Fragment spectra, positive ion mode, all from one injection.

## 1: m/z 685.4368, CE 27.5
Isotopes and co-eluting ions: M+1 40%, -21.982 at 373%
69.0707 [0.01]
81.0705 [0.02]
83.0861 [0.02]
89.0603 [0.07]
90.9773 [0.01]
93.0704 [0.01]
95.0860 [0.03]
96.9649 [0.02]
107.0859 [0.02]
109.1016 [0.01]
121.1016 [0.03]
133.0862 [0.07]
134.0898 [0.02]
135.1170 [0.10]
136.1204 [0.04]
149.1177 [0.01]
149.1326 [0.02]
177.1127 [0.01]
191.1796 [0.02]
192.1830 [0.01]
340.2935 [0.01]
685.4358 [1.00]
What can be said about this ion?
Low-mass fragments fit 149.1326 C11H17+, 149.1177 C7H17O3+, 133.0862 C6H13O3+, 109.1016 C8H13+, 107.0859 C8H11+, 95.0860 C7H11+, 93.0704 C7H9+, 89.0603 C4H9O2+, 83.0861 C6H11+, 81.0705 C6H9+, 69.0707 C5H9+. Commonly read as 133.0862 (polyethylene glycol unit), 89.0603 (polyethylene glycol unit), though other structures fit. No formula scored well. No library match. Eluted at 11.4 min.

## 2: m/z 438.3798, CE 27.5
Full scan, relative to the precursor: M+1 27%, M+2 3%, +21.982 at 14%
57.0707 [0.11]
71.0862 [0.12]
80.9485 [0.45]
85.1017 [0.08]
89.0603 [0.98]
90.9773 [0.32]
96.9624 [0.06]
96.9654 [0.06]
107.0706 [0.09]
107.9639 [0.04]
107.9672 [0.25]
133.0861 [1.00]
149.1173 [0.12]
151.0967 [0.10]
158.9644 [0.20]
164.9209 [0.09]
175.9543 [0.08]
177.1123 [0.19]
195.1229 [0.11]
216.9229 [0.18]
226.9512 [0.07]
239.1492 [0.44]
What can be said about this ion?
Likely formula C23H48O6 ([M+NH4]+, ion C23H52NO6+). Estimated probability 0.90. Eluted at 11.5 min.
Peak formulas, by exact mass: m/z 57.0707 C4H9+ | m/z 71.0862 C5H11+ | m/z 85.1017 C6H13+ | m/z 107.0706 C4H11O3+ | m/z 149.1173 C7H17O3+ | m/z 151.0967 C6H15O4+ | m/z 195.1229 C8H19O5+ | m/z 239.1492 C10H23O6+
Candidates for C23H48O6 [M+NH4]+, with the chance of each: 2-[2-[2-[2-(2-tridecoxyethoxy)ethoxy]ethoxy]ethoxy]ethanol, CCCCCCCCCCCCCOCCOCCOCCOCCOCCO, p=0.30 | CCCCCCCCCCCC(C)OCCOCCOCCOCCOCCO (in silico), p=0.07 | something else, p=0.63

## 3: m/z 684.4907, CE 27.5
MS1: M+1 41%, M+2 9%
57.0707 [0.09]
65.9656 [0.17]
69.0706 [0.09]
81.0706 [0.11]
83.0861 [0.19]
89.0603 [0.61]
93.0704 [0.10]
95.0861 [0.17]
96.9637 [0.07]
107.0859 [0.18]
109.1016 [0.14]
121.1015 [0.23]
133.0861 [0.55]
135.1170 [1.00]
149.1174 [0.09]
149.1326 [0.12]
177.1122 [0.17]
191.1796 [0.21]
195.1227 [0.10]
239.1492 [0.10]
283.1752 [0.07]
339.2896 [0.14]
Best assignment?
Ion formula probably C34H70NO12+. Estimated probability 0.70. Eluted at 11.5 min.
Peak formulas, by exact mass: m/z 57.0707 C4H9+ | m/z 69.0706 C5H9+ | m/z 81.0706 C6H9+ | m/z 83.0861 C6H11+ | m/z 89.0603 C4H9O2+ | m/z 93.0704 C7H9+ | m/z 95.0861 C7H11+ | m/z 107.0859 C8H11+ | m/z 109.1016 C8H13+ | m/z 133.0861 C6H13O3+ | m/z 149.1174 C7H17O3+ | m/z 149.1326 C11H17+ | m/z 177.1122 C8H17O4+ | m/z 191.1796 C14H23+ | m/z 195.1227 C8H19O5+ | m/z 239.1492 C10H23O6+ | m/z 339.2896 C21H39O3+
Candidates for C34H66O12 [M+NH4]+, with the chance of each: CC(C)CC(C)(C#CC(C)(CC(C)C)OCCOCCOCCOCCOCCO)OCCOCCOCCOCCOCCO, p=0.35 | something else, p=0.65

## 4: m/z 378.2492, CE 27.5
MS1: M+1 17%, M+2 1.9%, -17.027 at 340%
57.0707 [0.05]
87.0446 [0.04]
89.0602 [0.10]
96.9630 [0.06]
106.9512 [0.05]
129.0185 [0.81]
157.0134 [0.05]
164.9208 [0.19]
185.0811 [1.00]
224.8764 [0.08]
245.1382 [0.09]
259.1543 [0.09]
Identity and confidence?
Likely Tributyl citrate, CCCCOC(=O)CC(O)(CC(=O)OCCCC)C(=O)OCCCC (C18H32O7, [M+NH4]+). Estimated probability 0.72. Eluted at 11.3 min.
Peak formulas, by exact mass: m/z 57.0707 C4H9+ (*CCCC) | m/z 89.0602 C4H9O2+ | m/z 129.0185 C5H5O4+ | m/z 157.0134 C6H5O5+ | m/z 185.0811 C9H13O4+ | m/z 259.1543 C13H23O5+
Candidates for C18H32O7 [M+NH4]+, with the chance of each: Tributyl citrate, CCCCOC(=O)CC(O)(CC(=O)OCCCC)C(=O)OCCCC, p=0.72 | tris(2-methylpropyl) 2-hydroxypropane-1,2,3-tricarboxylate, CC(C)COC(=O)CC(O)(CC(=O)OCC(C)C)C(=O)OCC(C)C, p=0.05 | dibutyl 2-(1-butylperoxyethenyl)-2-hydroxybutanedioate, C=C(OOCCCC)C(O)(CC(=O)OCCCC)C(=O)OCCCC, p=0.03 | something else, p=0.20

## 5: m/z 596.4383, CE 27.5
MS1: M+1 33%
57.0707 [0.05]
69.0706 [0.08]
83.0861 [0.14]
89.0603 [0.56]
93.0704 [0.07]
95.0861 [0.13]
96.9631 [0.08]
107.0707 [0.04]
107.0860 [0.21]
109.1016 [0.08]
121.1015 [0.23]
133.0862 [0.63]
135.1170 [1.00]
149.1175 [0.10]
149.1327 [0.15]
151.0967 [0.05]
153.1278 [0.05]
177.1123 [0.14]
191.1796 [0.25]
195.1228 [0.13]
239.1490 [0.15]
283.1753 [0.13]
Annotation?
Ion formula probably C30H62NO10+. Estimated probability 0.52. Eluted at 11.4 min.
Peak formulas, by exact mass: m/z 57.0707 C4H9+ | m/z 69.0706 C5H9+ | m/z 83.0861 C6H11+ | m/z 89.0603 C4H9O2+ | m/z 93.0704 C7H9+ | m/z 95.0861 C7H11+ | m/z 107.0707 C4H11O3+ | m/z 107.0860 C8H11+ | m/z 109.1016 C8H13+ | m/z 133.0862 C6H13O3+ | m/z 149.1175 C7H17O3+ | m/z 149.1327 C11H17+ | m/z 151.0967 C6H15O4+ | m/z 153.1278 C10H17O+ | m/z 177.1123 C8H17O4+ | m/z 191.1796 C14H23+ | m/z 195.1228 C8H19O5+ | m/z 239.1490 C10H23O6+

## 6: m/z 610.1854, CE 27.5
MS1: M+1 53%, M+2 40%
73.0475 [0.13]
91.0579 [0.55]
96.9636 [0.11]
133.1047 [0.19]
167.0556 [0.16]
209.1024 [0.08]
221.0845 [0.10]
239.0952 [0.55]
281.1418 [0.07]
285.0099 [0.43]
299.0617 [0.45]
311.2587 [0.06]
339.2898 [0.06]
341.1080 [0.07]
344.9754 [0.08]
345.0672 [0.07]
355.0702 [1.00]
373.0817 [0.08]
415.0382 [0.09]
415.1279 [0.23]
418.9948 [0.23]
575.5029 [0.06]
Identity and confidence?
Likely siloxane background ion. Estimated probability 0.95. Eluted at 11.5 min.

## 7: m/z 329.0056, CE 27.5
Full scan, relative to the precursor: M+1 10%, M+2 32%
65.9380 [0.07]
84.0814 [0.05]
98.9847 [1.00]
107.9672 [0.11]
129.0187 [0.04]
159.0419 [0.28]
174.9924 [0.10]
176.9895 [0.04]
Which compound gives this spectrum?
Ion formula probably C9H19Cl3O4P+. What was isolated is the M+2 isotope of that ion. Eluted at 11.4 min.

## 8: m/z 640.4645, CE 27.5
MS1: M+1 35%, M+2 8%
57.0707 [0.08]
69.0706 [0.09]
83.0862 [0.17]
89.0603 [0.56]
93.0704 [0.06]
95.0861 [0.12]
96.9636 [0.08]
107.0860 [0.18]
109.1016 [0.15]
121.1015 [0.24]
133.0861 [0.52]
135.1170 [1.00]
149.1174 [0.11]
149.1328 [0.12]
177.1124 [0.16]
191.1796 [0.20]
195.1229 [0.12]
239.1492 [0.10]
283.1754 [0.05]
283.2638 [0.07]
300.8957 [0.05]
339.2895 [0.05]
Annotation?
Ion formula probably C32H66NO11+. This spectrum alone may not be enough to confirm it. Estimated probability 0.79. Eluted at 11.4 min.
Peak formulas, by exact mass: m/z 57.0707 C4H9+ | m/z 69.0706 C5H9+ | m/z 83.0862 C6H11+ | m/z 89.0603 C4H9O2+ | m/z 93.0704 C7H9+ | m/z 95.0861 C7H11+ | m/z 107.0860 C8H11+ | m/z 109.1016 C8H13+ | m/z 133.0861 C6H13O3+ | m/z 149.1174 C7H17O3+ | m/z 149.1328 C11H17+ | m/z 177.1124 C8H17O4+ | m/z 191.1796 C14H23+ | m/z 195.1229 C8H19O5+ | m/z 239.1492 C10H23O6+ | m/z 283.1754 C12H27O7+ | m/z 283.2638 C18H35O2+

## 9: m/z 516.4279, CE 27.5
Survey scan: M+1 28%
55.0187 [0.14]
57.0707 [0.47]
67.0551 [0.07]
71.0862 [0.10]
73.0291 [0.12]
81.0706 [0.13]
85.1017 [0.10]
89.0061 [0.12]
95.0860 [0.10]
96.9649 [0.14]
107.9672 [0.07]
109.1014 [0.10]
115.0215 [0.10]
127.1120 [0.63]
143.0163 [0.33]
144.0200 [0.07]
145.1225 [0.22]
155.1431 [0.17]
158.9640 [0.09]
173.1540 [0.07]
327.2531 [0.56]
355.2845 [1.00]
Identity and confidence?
Composition C29H58NO6+; not identified further. Eluted at 11.5 min.

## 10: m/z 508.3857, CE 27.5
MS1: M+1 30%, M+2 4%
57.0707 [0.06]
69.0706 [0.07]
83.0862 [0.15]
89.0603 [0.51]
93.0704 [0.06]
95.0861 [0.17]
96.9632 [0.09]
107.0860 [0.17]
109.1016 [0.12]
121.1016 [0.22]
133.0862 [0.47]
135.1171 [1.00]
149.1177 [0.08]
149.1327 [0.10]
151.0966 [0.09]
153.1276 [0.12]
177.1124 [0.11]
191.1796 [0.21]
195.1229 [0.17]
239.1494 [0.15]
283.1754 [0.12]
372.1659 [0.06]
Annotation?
Likely formula C26H50O8 ([M+NH4]+, ion C26H54NO8+). Estimated probability 0.78. Eluted at 11.4 min.
Peak formulas, by exact mass: m/z 57.0707 C4H9+ | m/z 69.0706 C5H9+ | m/z 83.0862 C6H11+ | m/z 89.0603 C4H9O2+ | m/z 93.0704 C7H9+ | m/z 95.0861 C7H11+ | m/z 107.0860 C8H11+ | m/z 109.1016 C8H13+ | m/z 133.0862 C6H13O3+ | m/z 149.1177 C7H17O3+ | m/z 149.1327 C11H17+ | m/z 151.0966 C6H15O4+ | m/z 153.1276 C10H17O+ | m/z 177.1124 C8H17O4+ | m/z 191.1796 C14H23+ | m/z 195.1229 C8H19O5+ | m/z 239.1494 C10H23O6+ | m/z 283.1754 C12H27O7+

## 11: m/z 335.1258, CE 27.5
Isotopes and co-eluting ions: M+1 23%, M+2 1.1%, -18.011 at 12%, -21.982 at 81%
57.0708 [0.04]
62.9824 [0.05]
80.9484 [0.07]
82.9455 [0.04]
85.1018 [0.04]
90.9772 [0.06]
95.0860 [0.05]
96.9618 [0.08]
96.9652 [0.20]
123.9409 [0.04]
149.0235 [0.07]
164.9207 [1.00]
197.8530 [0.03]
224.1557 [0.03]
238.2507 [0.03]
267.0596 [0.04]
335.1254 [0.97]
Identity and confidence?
Composition C19H20NaO4+; not identified further. This ion alone may not settle the call. Some main peaks are unassigned, so the spectrum may be mixed. Eluted at 11.5 min.

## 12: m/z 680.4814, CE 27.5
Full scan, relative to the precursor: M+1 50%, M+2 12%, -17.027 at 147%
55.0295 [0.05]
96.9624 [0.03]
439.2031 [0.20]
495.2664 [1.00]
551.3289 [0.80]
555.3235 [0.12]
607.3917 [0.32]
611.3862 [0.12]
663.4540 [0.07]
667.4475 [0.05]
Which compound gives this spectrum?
[M+NH4]+ of C42H63O4P; a weak lead is Tris(2,4-di-tert-butylphenyl)phosphate, CC(C)(C)c1ccc(OP(=O)(Oc2ccc(C(C)(C)C)cc2C(C)(C)C)Oc2ccc(C(C)(C)C)cc2C(C)(C)C)c(C(C)(C)C)c1 or something close to it. Class: Organic phosphoric acids and derivatives. Estimated probability 0.64. Eluted at 11.4 min.
Peak formulas, by exact mass: m/z 495.2664 C30H40O4P+ | m/z 551.3289 C34H48O4P+ | m/z 607.3917 C38H56O4P+ (loss of C4H11N)
Candidates for C42H63O4P [M+NH4]+, with the chance of each: Tris(2,4-di-tert-butylphenyl)phosphate, CC(C)(C)c1ccc(OP(=O)(Oc2ccc(C(C)(C)C)cc2C(C)(C)C)Oc2ccc(C(C)(C)C)cc2C(C)(C)C)c(C(C)(C)C)c1, p=0.41 | something else, p=0.59

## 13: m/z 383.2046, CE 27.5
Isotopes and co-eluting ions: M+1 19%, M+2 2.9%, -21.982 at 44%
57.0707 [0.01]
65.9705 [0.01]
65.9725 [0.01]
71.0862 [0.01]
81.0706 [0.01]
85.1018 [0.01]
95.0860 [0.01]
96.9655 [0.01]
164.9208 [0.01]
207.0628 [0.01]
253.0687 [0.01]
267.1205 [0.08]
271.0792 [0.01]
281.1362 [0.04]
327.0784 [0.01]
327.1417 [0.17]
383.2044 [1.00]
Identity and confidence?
Likely Tributyl citrate, CCCCOC(=O)CC(O)(CC(=O)OCCCC)C(=O)OCCCC (C18H32O7, [M+Na]+). Estimated probability 0.89. Eluted at 11.4 min.
Peak formulas, by exact mass: m/z 57.0707 C4H9+ (*CCCC) | m/z 81.0706 C6H9+ | m/z 95.0860 C7H11+ | m/z 207.0628 C9H12NaO4+ | m/z 271.0792 C10H16NaO7+ | m/z 281.1362 C13H22NaO5+ | m/z 327.1417 C14H24NaO7+ (loss of C4H8) | m/z 383.2044 C18H32NaO7+ precursor
Candidates for C18H32O7 [M+Na]+, with the chance of each: Tributyl citrate, CCCCOC(=O)CC(O)(CC(=O)OCCCC)C(=O)OCCCC, p=0.89 | tris(2-methylpropyl) 2-hydroxypropane-1,2,3-tricarboxylate, CC(C)COC(=O)CC(O)(CC(=O)OCC(C)C)C(=O)OCC(C)C, p=0.06 | something else, p=0.05

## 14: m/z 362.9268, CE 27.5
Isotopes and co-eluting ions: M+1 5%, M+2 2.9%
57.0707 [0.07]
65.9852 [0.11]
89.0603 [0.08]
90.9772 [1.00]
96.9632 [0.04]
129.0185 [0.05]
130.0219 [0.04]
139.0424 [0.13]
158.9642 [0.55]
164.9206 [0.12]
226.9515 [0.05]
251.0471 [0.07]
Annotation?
Reads as salt cluster ion (C5H5O10Na6+). Estimated probability 0.94. Eluted at 11.5 min.

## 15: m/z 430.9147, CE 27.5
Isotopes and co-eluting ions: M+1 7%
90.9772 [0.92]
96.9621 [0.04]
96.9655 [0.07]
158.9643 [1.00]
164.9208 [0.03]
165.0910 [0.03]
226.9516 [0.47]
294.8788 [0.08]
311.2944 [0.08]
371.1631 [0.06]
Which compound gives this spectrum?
Reads as salt cluster ion (C6H6O12Na7+). Estimated probability 0.84. Eluted at 11.4 min.

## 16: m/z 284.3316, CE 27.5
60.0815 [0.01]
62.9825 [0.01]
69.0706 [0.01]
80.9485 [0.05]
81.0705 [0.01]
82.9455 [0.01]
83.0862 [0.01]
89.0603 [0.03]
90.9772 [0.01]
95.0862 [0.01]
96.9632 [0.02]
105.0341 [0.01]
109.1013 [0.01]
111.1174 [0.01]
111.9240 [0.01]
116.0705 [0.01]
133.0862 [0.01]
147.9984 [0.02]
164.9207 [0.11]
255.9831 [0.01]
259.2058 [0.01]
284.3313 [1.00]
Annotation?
Ion formula probably C19H42N+. This spectrum alone may not be enough to confirm it. The spectrum may be mixed. Eluted at 11.5 min.

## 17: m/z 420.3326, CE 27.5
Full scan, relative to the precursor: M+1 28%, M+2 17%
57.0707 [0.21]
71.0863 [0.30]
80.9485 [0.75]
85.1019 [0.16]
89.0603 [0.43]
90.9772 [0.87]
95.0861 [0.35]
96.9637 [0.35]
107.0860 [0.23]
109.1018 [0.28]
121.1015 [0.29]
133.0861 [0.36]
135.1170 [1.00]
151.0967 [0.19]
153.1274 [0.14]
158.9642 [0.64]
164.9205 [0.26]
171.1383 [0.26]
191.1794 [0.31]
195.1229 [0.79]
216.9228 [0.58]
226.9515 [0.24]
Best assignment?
Ion formula probably C22H46NO6+. Estimated probability 0.62. Eluted at 11.5 min.
Peak formulas, by exact mass: m/z 57.0707 C4H9+ | m/z 71.0863 C5H11+ | m/z 85.1019 C6H13+ | m/z 95.0861 C7H11+ | m/z 107.0860 C8H11+ | m/z 109.1018 C8H13+ | m/z 151.0967 C6H15O4+ | m/z 153.1274 C10H17O+ | m/z 171.1383 C10H19O2+ | m/z 191.1794 C14H23+ | m/z 195.1229 C8H19O5+

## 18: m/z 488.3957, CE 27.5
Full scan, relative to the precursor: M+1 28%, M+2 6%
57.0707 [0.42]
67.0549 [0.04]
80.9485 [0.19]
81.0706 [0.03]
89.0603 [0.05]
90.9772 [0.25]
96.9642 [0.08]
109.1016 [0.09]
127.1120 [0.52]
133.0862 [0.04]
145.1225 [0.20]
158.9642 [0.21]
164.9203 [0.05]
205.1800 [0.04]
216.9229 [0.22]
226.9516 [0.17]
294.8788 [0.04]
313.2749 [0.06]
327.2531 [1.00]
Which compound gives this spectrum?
Composition C27H54NO6+; not identified further. Eluted at 11.4 min.

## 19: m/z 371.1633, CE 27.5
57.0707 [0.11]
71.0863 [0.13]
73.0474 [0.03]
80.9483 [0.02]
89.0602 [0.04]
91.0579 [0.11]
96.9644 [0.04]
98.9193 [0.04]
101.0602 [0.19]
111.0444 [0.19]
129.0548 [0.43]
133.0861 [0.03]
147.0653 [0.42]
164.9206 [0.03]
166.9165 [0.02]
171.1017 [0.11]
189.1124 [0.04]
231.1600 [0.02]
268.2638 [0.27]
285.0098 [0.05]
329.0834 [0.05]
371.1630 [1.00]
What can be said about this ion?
Low-mass fragments fit 133.0861 C6H13O3+, 129.0548 C6H9O3+, 111.0444 C6H7O2+, 101.0602 C5H9O2+, 89.0602 C4H9O2+, 71.0863 C5H11+, 57.0707 C4H9+. No formula scored well. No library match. The spectrum may be mixed. Eluted at 11.4 min.

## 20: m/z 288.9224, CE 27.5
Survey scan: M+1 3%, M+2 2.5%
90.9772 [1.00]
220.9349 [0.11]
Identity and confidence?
Likely inorganic or metal-containing ion. Estimated probability 0.80. Eluted at 11.5 min.

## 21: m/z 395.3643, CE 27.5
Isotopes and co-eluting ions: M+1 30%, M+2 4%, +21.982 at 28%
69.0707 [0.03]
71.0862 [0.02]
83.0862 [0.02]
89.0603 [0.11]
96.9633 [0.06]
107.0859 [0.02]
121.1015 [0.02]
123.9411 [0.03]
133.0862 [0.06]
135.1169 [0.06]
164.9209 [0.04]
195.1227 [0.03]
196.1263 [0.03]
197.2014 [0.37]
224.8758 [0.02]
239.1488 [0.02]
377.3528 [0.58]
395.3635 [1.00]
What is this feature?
Ion formula probably C24H47N2O2+. Eluted at 11.3 min.

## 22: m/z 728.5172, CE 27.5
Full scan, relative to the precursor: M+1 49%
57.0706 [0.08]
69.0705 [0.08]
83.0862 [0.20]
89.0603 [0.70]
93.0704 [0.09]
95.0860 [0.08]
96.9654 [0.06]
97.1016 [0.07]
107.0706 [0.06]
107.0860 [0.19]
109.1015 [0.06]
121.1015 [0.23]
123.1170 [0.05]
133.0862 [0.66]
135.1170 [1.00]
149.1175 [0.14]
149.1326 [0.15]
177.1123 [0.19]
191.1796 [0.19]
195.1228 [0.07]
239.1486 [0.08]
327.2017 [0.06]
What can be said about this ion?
Ion formula probably C36H74NO13+. This spectrum alone may not be enough to confirm it. Estimated probability 0.81. Eluted at 11.3 min.
Peak formulas, by exact mass: m/z 57.0706 C4H9+ | m/z 69.0705 C5H9+ | m/z 83.0862 C6H11+ | m/z 89.0603 C4H9O2+ | m/z 93.0704 C7H9+ | m/z 95.0860 C7H11+ | m/z 97.1016 C7H13+ | m/z 107.0706 C4H11O3+ | m/z 107.0860 C8H11+ | m/z 109.1015 C8H13+ | m/z 133.0862 C6H13O3+ | m/z 149.1175 C7H17O3+ | m/z 149.1326 C11H17+ | m/z 177.1123 C8H17O4+ | m/z 191.1796 C14H23+ | m/z 195.1228 C8H19O5+ | m/z 327.2017 C14H31O8+
Candidates for C36H70O13 [M+NH4]+, with the chance of each: CCCCCCCCCC(=O)OCCOCCOCCOCCOCCOCCOCCOCCOCCOCCOC(=O)CCCCC, p=0.12 | CCCCC(CC)C(=O)OCCOCCOCCOCCOCCOCCOCCOCCOCCOCCOC(=O)C(CC)CCCC, p=0.08 | CCCCCCCC(=O)OCCOCCOCCOCCOCCOCCOCCOCCOCCOCCOC(=O)C(CC)CCCC, p=0.04 | something else, p=0.76

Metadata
Source: Homo sapiens
MS platform: Thermo Q Exactive Orbitrap
Study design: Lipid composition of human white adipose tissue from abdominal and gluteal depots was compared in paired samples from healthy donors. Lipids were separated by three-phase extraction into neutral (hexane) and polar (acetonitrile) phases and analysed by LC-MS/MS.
Sample metadata: clinical group: healthy; extract: hexane phase (neutral lipids); material: adipose tissue; sample source: Gluteal WAT; chromatography: Reversed phase; Thermo Accucore C18 (150 x 2.1mm,2.6um)
Data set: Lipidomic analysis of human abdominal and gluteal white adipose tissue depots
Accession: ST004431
